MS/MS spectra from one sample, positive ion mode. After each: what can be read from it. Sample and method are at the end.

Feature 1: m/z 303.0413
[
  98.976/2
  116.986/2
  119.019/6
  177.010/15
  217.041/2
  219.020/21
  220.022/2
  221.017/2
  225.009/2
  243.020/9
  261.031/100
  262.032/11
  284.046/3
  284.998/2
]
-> Formula candidates: C11H13Cl2N4O2+ (54% of fragment height). Mass differences fit C2H2O to 261.031. CE 27.5.

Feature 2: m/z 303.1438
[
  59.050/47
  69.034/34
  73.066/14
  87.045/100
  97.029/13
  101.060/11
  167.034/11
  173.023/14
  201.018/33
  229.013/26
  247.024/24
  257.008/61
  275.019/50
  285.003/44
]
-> Tentative composition C14H23O7+. CE 27.5.

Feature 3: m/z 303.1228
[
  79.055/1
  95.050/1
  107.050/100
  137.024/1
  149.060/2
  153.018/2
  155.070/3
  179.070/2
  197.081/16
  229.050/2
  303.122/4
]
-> [M+H]+ of C17H18O5; a weak lead is 4,2',6'-Trihydroxy-4'-methoxy-3'-methyldihydrochalcone, COc1cc(O)c(C(=O)CCc2ccc(O)cc2)c(O)c1C or something close to it. Estimated probability 0.51. CE 27.5.
Fragment ions: 107.050 = C7H7O+ (C10H12O4 lost); 197.081 = C10H13O4+ (C7H6O lost); 303.122 = C17H19O5+ precursor

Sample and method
Study organism: Syzygium hancei
Acquired on: Q Exactive
Dataset: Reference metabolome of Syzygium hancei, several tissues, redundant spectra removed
